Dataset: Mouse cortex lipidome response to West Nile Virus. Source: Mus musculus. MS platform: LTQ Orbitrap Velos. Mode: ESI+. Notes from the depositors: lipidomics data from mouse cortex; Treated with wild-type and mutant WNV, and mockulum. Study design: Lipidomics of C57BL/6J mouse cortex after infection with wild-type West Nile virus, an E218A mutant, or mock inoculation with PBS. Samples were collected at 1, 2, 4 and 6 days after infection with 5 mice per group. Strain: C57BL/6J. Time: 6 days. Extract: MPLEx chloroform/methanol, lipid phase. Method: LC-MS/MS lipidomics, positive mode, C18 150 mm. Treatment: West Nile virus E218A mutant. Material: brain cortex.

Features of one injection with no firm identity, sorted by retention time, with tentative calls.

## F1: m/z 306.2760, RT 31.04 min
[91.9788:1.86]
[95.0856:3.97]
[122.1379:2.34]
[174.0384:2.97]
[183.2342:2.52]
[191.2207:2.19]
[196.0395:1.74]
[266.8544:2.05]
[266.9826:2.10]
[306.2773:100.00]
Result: Best ion formula, uncertain: C18H37NNaO+. Another ion of the same compound would help confirm this.

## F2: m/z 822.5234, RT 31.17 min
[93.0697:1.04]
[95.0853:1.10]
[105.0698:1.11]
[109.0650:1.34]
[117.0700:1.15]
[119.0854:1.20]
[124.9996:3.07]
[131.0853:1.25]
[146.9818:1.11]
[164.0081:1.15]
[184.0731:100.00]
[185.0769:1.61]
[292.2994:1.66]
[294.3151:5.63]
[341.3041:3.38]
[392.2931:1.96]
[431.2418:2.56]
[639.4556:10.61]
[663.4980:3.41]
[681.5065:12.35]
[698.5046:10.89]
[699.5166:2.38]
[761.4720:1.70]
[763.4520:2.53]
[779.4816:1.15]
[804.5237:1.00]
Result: Best ion formula, uncertain: C45H77NO10P+. Likely class: Glycerophospholipids.
Peaks: 698.5046 = C43H71O5P+•; 294.3151 = C20H40N+; 184.0731 = C5H15NO4P+

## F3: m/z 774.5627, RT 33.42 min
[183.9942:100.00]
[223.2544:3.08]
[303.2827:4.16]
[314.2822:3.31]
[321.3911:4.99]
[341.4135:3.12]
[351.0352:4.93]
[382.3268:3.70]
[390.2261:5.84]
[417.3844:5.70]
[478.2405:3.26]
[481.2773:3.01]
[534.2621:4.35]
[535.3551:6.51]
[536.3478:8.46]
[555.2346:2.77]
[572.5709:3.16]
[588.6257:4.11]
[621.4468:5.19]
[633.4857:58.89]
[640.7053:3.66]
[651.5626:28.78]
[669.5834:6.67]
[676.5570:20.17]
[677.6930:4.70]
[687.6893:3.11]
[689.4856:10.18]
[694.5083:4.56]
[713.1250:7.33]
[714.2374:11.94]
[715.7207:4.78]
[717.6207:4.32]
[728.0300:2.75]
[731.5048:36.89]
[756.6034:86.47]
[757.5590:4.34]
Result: Tentatively the lipid PS 36:0 (C42H82NO10P, [M+H-H2O]+).

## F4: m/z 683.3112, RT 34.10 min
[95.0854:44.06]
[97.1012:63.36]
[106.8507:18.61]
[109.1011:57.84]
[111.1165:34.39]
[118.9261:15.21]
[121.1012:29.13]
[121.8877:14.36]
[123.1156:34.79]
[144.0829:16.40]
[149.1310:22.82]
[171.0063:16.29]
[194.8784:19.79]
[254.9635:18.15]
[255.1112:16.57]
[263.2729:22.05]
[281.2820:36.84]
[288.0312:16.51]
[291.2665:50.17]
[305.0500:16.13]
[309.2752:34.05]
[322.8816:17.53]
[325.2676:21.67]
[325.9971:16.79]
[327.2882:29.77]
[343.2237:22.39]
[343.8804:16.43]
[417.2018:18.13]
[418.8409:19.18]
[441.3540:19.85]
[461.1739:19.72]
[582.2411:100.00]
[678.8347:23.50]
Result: Low-mass fragments fit 121.1012 C9H13+, 111.1165 C8H15+, 109.1011 C8H13+, 97.1012 C7H13+, 95.0854 C7H11+.

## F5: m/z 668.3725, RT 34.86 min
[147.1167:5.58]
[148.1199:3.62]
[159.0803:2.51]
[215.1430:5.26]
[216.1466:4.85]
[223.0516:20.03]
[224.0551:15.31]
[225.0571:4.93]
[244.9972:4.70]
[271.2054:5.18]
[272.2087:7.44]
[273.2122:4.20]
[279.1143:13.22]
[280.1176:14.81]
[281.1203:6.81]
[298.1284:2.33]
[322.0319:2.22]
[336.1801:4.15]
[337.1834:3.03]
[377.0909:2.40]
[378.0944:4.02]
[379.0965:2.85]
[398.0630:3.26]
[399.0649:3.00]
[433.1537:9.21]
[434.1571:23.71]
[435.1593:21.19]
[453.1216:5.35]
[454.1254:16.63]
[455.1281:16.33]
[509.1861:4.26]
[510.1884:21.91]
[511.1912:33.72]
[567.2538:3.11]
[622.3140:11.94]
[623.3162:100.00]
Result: Losses from the precursor: C2H7N to 623.3162. Low-mass fragments fit 147.1167 C11H15+.

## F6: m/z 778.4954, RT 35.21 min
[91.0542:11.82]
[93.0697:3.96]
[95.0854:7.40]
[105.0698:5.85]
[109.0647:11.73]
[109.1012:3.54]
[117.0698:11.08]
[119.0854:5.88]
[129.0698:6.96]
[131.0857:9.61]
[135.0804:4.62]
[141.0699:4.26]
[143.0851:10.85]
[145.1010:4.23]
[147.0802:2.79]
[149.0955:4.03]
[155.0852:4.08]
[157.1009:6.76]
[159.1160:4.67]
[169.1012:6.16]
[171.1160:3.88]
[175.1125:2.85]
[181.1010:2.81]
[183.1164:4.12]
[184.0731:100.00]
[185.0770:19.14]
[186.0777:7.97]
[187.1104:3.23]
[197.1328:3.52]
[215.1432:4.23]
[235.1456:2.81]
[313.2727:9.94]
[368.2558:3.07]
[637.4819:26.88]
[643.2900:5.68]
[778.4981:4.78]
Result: Low-mass fragments fit 169.1012 C13H13+, 157.1009 C12H13+, 143.0851 C11H11+, 131.0857 C10H11+, 129.0698 C10H9+, 119.0854 C9H11+, 117.0698 C9H9+, 109.0647 C7H9O+, 105.0698 C8H9+, 95.0854 C7H11+, 91.0542 C7H7+.

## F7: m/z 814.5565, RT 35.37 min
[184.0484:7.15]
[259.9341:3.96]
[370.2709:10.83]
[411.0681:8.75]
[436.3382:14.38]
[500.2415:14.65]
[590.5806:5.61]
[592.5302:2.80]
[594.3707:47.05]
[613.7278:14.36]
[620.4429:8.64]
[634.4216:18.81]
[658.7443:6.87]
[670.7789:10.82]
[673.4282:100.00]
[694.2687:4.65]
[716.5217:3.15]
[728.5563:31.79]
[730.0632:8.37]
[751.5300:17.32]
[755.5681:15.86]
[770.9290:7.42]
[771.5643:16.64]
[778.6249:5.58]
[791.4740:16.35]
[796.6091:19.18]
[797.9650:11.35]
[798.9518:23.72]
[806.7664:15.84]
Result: Best ion formula, uncertain: C44H81NO10P+.

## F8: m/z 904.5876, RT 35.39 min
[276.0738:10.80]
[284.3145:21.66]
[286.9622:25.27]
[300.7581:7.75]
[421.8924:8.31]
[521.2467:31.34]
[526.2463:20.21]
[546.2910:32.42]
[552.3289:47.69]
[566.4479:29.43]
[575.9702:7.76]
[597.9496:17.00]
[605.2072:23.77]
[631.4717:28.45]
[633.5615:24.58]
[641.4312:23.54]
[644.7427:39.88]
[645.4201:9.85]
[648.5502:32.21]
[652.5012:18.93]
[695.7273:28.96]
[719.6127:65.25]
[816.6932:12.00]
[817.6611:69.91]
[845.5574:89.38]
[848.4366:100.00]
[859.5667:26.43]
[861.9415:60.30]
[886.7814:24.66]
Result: Best ion formula, uncertain: C47H87NO13P+.
